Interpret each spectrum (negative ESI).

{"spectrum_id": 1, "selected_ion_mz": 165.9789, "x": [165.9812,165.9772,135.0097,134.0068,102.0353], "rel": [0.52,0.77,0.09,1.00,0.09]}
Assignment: Likely 2-Mercaptobenzothiazole, Sc1nc2ccccc2s1 or a close isomer (C7H5NS2, [M-H]-). Likely class: Benzothiazoles. Confidence 0.75. Eluted at 11.3 min. Collision energy 15.
Candidates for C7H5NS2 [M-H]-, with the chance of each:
- 2-Mercaptobenzothiazole, Sc1nc2ccccc2s1 (43%)
- 1,2-benzodithiol-3-imine, N=c1ssc2ccccc12 (6%)
- not listed (51%)
Peak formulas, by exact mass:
- 102.0353: C7H4N- (S2 lost)
- 134.0068: C7H4NS- (S lost)
- 165.9812: precursor

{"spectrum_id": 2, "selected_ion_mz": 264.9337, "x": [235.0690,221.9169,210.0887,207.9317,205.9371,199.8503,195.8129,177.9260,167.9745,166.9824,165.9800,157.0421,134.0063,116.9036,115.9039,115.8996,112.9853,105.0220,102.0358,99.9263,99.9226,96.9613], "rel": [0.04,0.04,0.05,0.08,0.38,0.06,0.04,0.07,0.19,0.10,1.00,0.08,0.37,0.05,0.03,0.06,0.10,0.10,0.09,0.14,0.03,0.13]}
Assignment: Reads as inorganic or metal-containing ion. Confidence 0.80. Eluted at 11.3 min. Collision energy 15.

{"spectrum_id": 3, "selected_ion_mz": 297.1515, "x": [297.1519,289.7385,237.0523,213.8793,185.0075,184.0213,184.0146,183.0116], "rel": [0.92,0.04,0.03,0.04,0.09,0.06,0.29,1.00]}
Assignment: Ion C16H25O3S-, likely [M-H]- of C16H26O3S; structure open. A better scan would help confirm this. Confidence 0.93. Eluted at 11.3 min. Collision energy 15.
Candidates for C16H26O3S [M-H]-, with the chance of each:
- 4-decylbenzenesulfonic acid, CCCCCCCCCCc1ccc(S(=O)(=O)O)cc1 (29%)
- 4-decan-3-ylbenzenesulfonic acid, CCCCCCCC(CC)c1ccc(S(=O)(=O)O)cc1 (3%)
- not listed (68%)
Peak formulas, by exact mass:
- 183.0116: C8H7O3S- (C8H18 lost)
- 297.1519: precursor

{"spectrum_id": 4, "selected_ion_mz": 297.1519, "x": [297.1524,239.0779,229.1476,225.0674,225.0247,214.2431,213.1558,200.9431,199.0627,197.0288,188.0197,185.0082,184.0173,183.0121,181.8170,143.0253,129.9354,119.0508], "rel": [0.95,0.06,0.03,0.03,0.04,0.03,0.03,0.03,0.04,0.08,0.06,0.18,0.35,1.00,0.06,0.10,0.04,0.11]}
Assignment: Ion C16H25O3S-, likely [M-H]- of C16H26O3S; structure open. A better scan would help confirm this. Confidence 0.93. Eluted at 11.5 min. Collision energy 15.
Candidates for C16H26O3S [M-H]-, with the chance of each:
- 4-decylbenzenesulfonic acid, CCCCCCCCCCc1ccc(S(=O)(=O)O)cc1 (29%)
- 4-decan-3-ylbenzenesulfonic acid, CCCCCCCC(CC)c1ccc(S(=O)(=O)O)cc1 (3%)
- not listed (68%)
Peak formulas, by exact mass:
- 119.0508: C8H7O- (C8H18O2S lost)
- 183.0121: C8H7O3S- (C8H18 lost)
- 197.0288: C9H9O3S- (C7H16 lost)
- 297.1524: precursor

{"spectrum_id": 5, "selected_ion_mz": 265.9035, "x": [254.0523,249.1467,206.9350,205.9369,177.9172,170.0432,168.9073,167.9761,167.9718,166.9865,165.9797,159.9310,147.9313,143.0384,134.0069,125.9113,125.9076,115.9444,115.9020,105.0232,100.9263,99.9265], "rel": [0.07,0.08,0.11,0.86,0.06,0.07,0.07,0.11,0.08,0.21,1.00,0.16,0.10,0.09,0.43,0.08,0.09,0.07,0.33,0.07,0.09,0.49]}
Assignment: Reads as inorganic or metal-containing ion. Confidence 0.80. Eluted at 11.5 min. Collision energy 15.

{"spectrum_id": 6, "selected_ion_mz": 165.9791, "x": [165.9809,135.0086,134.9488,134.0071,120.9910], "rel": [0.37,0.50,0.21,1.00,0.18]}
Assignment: [M-H]- of C7H5NS2; best candidate, uncertain: 2-Mercaptobenzothiazole, Sc1nc2ccccc2s1. Confidence 0.64. Eluted at 11.5 min. Collision energy 15.
Candidates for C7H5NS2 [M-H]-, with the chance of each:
- 2-Mercaptobenzothiazole, Sc1nc2ccccc2s1 (64%)
- not listed (36%)
Peak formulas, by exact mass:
- 134.0071: C7H4NS- (S lost)
- 165.9809: precursor

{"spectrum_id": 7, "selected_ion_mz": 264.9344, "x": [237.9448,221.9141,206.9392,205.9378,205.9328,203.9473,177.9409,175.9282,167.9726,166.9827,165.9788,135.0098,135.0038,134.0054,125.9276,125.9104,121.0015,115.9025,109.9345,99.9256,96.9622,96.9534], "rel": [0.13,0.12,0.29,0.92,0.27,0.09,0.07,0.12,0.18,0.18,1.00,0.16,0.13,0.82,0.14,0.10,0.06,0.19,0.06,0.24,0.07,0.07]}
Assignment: Reads as inorganic or metal-containing ion. A better scan would help confirm this. Confidence 0.78. Eluted at 11.5 min. Collision energy 15.

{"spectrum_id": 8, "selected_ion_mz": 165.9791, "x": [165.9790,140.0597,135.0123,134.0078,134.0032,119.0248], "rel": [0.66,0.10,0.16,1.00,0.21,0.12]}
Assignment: Tentatively 2-Mercaptobenzothiazole, Sc1nc2ccccc2s1 or a related isomer (C7H5NS2, [M-H]-). Confidence 0.64. Eluted at 11.6 min. Collision energy 15.
Candidates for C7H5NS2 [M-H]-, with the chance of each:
- 2-Mercaptobenzothiazole, Sc1nc2ccccc2s1 (31%)
- 1,2-benzodithiol-3-imine, N=c1ssc2ccccc12 (7%)
- 1H-2,1-benzothiazole-3-thione, S=c1s[nH]c2ccccc12 (7%)
- not listed (55%)
Peak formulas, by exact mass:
- 134.0078: C7H4NS- (S lost)
- 165.9790: precursor

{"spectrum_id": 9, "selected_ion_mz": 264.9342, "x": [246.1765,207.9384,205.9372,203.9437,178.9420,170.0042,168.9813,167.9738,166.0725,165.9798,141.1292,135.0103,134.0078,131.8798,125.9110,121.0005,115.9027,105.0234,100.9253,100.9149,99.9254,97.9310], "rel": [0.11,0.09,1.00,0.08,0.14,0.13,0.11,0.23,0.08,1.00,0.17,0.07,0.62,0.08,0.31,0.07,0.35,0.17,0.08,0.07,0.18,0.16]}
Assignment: Reads as inorganic or metal-containing ion. Confidence 0.80. Eluted at 11.7 min. Collision energy 15.

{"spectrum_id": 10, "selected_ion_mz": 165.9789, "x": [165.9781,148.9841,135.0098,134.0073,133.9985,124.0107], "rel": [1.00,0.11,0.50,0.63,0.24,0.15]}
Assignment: [M-H]- of C7H5NS2; best candidate, uncertain: 2-Mercaptobenzothiazole, Sc1nc2ccccc2s1. Eluted at 11.8 min. Collision energy 15.

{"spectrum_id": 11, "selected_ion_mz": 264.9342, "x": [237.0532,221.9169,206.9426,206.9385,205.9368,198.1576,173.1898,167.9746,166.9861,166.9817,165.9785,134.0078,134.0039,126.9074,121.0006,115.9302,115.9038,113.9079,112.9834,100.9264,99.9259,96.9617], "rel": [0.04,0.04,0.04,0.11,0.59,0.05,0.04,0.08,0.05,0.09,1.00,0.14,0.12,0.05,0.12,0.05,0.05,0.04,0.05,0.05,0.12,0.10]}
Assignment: Reads as inorganic or metal-containing ion. Confidence 0.80. Eluted at 11.8 min. Collision energy 15.

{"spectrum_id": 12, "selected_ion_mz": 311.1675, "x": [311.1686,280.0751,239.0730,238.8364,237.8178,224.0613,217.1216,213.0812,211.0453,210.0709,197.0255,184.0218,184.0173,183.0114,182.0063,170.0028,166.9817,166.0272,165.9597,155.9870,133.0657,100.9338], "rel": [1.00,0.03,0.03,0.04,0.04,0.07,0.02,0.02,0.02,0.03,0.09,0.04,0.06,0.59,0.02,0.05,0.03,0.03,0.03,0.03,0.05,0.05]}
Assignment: Ion C17H27O3S-, likely [M-H]- of C17H28O3S; structure open. Likely class: Benzene and substituted derivatives. Confidence 0.82. Eluted at 11.9 min. Collision energy 15.
Candidates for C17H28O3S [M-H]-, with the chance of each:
- 4-undecylbenzenesulfonic acid, CCCCCCCCCCCc1ccc(S(=O)(=O)O)cc1 (32%)
- 4-undecan-3-ylbenzenesulfonic acid, CCCCCCCCC(CC)c1ccc(S(=O)(=O)O)cc1 (4%)
- C11-LAS, CCCCCCC(CCCC)c1ccc(S(=O)(=O)O)cc1 (3%)
- not listed (61%)
Peak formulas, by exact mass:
- 133.0657: C9H9O- (C8H18O2S lost)
- 183.0114: C8H7O3S- (C9H20 lost)
- 239.0730: C12H15O3S- (C5H12 lost)
- 311.1686: precursor

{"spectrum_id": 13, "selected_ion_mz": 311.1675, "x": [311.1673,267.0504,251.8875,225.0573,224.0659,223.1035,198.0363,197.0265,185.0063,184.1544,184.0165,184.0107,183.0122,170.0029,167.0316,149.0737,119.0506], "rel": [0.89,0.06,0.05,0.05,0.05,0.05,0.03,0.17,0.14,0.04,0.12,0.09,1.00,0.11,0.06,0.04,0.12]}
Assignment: Ion C17H27O3S-, likely [M-H]- of C17H28O3S; structure open. Likely class: Benzene and substituted derivatives. A better scan would help confirm this. Confidence 0.93. Eluted at 12.0 min. Collision energy 15.
Candidates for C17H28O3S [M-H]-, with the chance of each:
- 4-undecan-3-ylbenzenesulfonic acid, CCCCCCCCC(CC)c1ccc(S(=O)(=O)O)cc1 (12%)
- 4-undecan-6-ylbenzenesulfonic acid, CCCCCC(CCCCC)c1ccc(S(=O)(=O)O)cc1 (10%)
- C11-LAS, CCCCCCC(CCCC)c1ccc(S(=O)(=O)O)cc1 (6%)
- 4-undecan-2-ylbenzenesulfonic acid, CCCCCCCCCC(C)c1ccc(S(=O)(=O)O)cc1 (6%)
- not listed (66%)
Peak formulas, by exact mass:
- 119.0506: C8H7O- (C9H20O2S lost)
- 183.0122: C8H7O3S- (C9H20 lost)
- 197.0265: C9H9O3S- (C8H18 lost)
- 225.0573: C11H13O3S- (C6H14 lost)
- 311.1673: precursor

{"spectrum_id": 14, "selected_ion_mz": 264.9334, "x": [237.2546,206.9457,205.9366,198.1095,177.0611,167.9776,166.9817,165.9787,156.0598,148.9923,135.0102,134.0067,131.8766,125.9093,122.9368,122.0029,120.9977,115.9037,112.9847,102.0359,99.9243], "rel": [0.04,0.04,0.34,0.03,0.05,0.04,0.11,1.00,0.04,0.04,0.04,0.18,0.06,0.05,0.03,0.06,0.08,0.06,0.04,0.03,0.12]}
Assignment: Reads as inorganic or metal-containing ion. Confidence 0.80. Eluted at 12.1 min. Collision energy 15.

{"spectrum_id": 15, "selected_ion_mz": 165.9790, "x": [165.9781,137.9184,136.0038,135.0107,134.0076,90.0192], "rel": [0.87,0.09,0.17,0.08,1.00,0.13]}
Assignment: [M-H]- of C7H5NS2; best candidate, uncertain: 2-Mercaptobenzothiazole, Sc1nc2ccccc2s1. Likely class: Benzothiazoles. A better scan would help confirm this. Confidence 0.64. Eluted at 12.1 min. Collision energy 15.
Candidates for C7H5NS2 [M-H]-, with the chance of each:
- 2-Mercaptobenzothiazole, Sc1nc2ccccc2s1 (64%)
- not listed (36%)
Peak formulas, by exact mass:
- 134.0076: C7H4NS- (S lost)
- 165.9781: precursor

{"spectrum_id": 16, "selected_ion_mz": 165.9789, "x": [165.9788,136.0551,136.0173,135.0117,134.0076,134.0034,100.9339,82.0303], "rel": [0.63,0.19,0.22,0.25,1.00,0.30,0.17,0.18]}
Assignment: Candidate ion formulas, none certain: C7H4NS2- 0.33. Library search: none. Eluted at 12.2 min. Collision energy 15.

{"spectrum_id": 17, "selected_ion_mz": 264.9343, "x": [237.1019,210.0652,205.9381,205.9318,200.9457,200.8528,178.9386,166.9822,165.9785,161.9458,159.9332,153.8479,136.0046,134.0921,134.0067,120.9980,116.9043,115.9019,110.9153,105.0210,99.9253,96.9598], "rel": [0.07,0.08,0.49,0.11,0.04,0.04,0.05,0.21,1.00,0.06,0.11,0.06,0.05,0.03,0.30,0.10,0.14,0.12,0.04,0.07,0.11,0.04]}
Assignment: Reads as inorganic or metal-containing ion. Confidence 0.80. Eluted at 12.2 min. Collision energy 15.

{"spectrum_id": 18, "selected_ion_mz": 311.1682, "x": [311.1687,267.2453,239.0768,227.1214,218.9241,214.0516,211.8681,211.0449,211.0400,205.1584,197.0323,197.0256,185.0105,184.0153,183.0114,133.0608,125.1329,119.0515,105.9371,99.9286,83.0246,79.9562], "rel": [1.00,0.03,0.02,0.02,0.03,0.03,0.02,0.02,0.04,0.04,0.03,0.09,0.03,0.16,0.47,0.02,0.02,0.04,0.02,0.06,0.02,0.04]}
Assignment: Ion C17H27O3S-, likely [M-H]- of C17H28O3S; structure open. Likely class: Benzene and substituted derivatives. A better scan would help confirm this. Confidence 0.90. Eluted at 12.3 min. Collision energy 15.
Candidates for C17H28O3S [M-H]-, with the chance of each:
- 4-undecylbenzenesulfonic acid, CCCCCCCCCCCc1ccc(S(=O)(=O)O)cc1 (12%)
- 4-undecan-3-ylbenzenesulfonic acid, CCCCCCCCC(CC)c1ccc(S(=O)(=O)O)cc1 (5%)
- C11-LAS, CCCCCCC(CCCC)c1ccc(S(=O)(=O)O)cc1 (4%)
- not listed (79%)
Peak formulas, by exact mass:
- 119.0515: C8H7O- (C9H20O2S lost)
- 125.1329: C9H17- (C8H10O3S lost)
- 183.0114: C8H7O3S- (C9H20 lost)
- 205.1584: C14H21O- (C3H6O2S lost)
- 239.0768: C12H15O3S- (C5H12 lost)
- 311.1687: precursor

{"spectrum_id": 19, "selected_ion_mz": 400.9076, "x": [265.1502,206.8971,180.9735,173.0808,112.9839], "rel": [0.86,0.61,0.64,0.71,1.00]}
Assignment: Probably not a sample metabolite as such: salt cluster ion, C6H6O12Na4K-. A better scan would help confirm this. Confidence 0.94. Eluted at 12.4 min. Collision energy 15.

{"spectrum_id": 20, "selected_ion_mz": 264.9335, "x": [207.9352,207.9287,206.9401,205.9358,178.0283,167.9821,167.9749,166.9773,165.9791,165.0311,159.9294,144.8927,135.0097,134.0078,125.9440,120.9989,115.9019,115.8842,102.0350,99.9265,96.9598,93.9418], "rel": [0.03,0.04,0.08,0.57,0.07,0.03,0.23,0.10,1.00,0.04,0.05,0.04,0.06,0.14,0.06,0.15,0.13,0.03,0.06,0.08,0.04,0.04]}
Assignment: Reads as inorganic or metal-containing ion. Confidence 0.80. Eluted at 12.5 min. Collision energy 15.

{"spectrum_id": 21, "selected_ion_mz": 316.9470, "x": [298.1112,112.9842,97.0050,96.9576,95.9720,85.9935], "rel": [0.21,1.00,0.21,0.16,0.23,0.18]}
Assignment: Candidate ion formulas, none certain: C10H6ClN2O4S2- 0.08. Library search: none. Eluted at 12.5 min. Collision energy 15.

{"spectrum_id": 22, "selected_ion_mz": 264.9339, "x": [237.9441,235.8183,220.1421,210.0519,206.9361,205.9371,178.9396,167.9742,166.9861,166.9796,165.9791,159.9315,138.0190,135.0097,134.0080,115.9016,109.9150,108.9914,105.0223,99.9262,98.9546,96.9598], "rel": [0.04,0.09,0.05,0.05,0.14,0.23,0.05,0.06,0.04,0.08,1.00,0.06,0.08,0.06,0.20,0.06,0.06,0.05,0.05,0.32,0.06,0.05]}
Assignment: Reads as inorganic or metal-containing ion. Confidence 0.80. Eluted at 12.6 min. Collision energy 15.

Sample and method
MS platform: Waters SYNAPT G2-S
